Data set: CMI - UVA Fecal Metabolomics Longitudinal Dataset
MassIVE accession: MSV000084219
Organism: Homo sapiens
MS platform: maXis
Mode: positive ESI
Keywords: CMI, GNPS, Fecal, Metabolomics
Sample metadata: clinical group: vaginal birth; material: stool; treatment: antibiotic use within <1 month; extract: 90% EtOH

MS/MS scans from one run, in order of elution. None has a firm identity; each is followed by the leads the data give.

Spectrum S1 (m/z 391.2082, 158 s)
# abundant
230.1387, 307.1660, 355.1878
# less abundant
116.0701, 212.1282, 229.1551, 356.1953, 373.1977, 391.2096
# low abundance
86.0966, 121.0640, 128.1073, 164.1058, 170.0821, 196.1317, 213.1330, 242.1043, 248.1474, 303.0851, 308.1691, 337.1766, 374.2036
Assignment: Mass differences fit H2O to 373.1977, C6H10O5 to 229.1551. C17H31N2O8+; most likely C17H30N2O8 as [M+H]+. No structure assigned. Likely class: Carboxylic acids and derivatives. (p = 0.91).
Candidates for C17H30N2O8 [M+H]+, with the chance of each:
CC(C)CC(NCC(=O)C(O)C(O)C(O)CO)C(=O)N1CCCC1C(=O)O (in silico), p=0.17
CCC(C)C(NCC(=O)C(O)C(O)C(O)CO)C(=O)N1CCCC1C(=O)O (in silico), p=0.03
something else, p=0.80

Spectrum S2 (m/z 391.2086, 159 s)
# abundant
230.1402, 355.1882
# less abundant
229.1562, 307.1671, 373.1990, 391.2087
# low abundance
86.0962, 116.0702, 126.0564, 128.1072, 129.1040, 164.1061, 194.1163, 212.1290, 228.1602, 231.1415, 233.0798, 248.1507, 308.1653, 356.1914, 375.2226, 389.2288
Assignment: Mass differences fit 2 H2O to 355.1882, C6H10O5 to 229.1562. Tentative composition C17H31N2O8+. A better scan would help confirm this.

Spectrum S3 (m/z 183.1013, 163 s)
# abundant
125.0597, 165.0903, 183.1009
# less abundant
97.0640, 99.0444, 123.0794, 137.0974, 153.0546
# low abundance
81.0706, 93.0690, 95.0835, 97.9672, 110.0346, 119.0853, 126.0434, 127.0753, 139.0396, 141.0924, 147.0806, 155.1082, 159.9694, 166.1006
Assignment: Mass differences fit H2O to 165.0903, 2 H2O to 147.0806, C2H4O2 to 123.0794, CH2O2 + H2O to 119.0853. C10H15O3+; most likely C10H14O3 as [M+H]+. No structure assigned. (p = 0.84)

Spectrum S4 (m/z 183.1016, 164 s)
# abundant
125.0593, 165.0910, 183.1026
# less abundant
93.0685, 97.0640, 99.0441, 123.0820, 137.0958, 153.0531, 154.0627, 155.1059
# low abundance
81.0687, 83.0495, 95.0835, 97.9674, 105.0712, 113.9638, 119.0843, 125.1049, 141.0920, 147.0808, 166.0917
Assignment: Mass differences fit H2O to 165.0910, CO to 155.1059, CH2O2 to 137.0958, CH2O2 + H2O to 119.0843. C10H15O3+; most likely C10H14O3 as [M+H]+. No structure assigned. (p = 0.86)

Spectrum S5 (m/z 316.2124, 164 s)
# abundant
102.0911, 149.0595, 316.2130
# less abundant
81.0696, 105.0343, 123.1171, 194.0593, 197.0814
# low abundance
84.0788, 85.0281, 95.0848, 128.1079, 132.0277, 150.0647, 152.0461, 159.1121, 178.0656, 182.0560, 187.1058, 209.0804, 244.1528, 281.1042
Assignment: Ion formula C16H30NO5+; adduct and structure open. A better scan would help confirm this. (p = 0.92)

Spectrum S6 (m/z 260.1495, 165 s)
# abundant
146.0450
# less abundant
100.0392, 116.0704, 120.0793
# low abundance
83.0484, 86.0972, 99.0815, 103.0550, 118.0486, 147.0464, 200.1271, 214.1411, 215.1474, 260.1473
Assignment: C12H22NO5+; most likely C12H21NO5 as [M+H]+. No structure assigned. Likely class: Carboxylic acids and derivatives. A better scan would help confirm this. (p = 0.83)

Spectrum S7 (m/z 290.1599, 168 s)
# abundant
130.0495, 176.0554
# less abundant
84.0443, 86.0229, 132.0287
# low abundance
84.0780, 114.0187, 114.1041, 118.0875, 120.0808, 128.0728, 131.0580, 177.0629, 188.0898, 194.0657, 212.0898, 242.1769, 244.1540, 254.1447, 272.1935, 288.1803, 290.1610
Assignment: Mass differences fit CH2O2 to 244.1540. C13H24NO6+; most likely C13H23NO6 as [M+H]+. No structure assigned. Likely class: Carboxylic acids and derivatives. (p = 0.85).
Candidates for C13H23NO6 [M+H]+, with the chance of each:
2-(3-hydroxyoctanoylamino)pentanedioic acid, CCCCCC(O)CC(=O)NC(CCC(=O)O)C(=O)O (in silico), p=0.13
O=C(O)CCC(NC(=O)CCCCCCCO)C(=O)O (in silico), p=0.06
something else, p=0.81

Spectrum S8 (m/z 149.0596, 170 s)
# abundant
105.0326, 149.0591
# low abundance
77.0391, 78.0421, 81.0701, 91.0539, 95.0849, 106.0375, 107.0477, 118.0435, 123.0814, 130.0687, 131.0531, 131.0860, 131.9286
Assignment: C9H9O2+; most likely C9H8O2 as [M+H]+. No structure assigned. (p = 0.90).
Candidates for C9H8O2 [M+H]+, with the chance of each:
Cinnamic acid, O=C(O)C=Cc1ccccc1, p=0.08
2,4-benzodioxepine, C1=c2ccccc2=COCO1, p=0.06
something else, p=0.86

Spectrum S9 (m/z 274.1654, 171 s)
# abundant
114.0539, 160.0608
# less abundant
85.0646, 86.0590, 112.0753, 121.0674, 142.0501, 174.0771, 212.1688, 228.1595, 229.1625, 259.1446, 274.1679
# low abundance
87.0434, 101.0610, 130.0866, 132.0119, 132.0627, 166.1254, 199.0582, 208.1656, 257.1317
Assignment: Mass differences fit CH2O2 to 228.1595. Tentative composition C13H24NO5+. (p = 0.59)

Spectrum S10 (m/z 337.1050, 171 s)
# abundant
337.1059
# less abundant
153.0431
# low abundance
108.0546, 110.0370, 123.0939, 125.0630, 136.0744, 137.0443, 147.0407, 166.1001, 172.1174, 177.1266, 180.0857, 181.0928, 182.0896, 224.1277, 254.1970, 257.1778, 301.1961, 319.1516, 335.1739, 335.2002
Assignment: Tentative composition C18H18NaO5+.

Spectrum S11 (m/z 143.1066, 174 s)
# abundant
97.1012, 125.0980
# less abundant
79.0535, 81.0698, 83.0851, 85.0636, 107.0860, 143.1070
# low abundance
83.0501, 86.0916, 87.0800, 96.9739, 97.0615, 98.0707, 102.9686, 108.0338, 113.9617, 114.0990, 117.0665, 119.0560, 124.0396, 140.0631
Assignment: Mass differences fit 2 H2O to 107.0860, CH2O2 to 97.1012, C2H4O2 to 83.0851. C8H15O2+; most likely C8H14O2 as [M+H]+. No structure assigned. A better scan would help confirm this. (p = 0.81).
Candidates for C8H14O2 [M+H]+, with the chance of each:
gamma-Octanolactone, CCCCC1CCC(=O)O1, p=0.15
4-butyloxolan-2-one, CCCCC1COC(=O)C1, p=0.07
CCCC1CCCC(=O)O1, p=0.06
something else, p=0.72

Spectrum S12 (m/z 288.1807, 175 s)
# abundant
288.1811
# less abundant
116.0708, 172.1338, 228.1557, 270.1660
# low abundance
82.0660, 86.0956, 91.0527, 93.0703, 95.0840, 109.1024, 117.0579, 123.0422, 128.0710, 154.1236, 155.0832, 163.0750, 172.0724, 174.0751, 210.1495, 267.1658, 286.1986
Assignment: C14H26NO5+; most likely C14H25NO5 as [M+H]+. No structure assigned.

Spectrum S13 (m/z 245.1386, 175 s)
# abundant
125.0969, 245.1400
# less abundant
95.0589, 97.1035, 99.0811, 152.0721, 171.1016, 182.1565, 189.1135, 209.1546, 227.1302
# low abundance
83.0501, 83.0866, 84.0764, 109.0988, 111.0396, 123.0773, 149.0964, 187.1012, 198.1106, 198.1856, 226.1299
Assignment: Mass differences fit C6H10O4 to 99.0811, C6H10O5 to 83.0866. Low-mass fragments fit 171.1016 C9H15O3+. No confident formula. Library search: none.

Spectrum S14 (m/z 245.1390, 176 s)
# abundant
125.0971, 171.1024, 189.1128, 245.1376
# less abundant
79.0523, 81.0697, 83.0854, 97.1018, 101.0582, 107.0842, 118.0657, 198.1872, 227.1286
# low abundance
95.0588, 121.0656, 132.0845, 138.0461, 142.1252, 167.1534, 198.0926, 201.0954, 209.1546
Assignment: Mass differences fit H2O to 227.1286, C6H10O5 to 83.0854. Low-mass fragments fit 83.0854 C6H11+, 81.0697 C6H9+. No confident formula. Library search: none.

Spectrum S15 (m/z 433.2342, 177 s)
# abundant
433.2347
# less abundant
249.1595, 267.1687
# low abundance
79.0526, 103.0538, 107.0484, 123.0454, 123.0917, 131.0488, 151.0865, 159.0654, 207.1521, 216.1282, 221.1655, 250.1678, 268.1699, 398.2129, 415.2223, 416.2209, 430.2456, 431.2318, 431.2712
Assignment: Mass differences fit H2O to 415.2223. Tentative composition C23H33N2O6+. (p = 0.59).
Candidates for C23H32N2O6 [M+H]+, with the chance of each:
Enciprazine, COc1ccccc1N1CCN(CC(O)COc2cc(OC)c(OC)c(OC)c2)CC1, p=0.43
something else, p=0.57
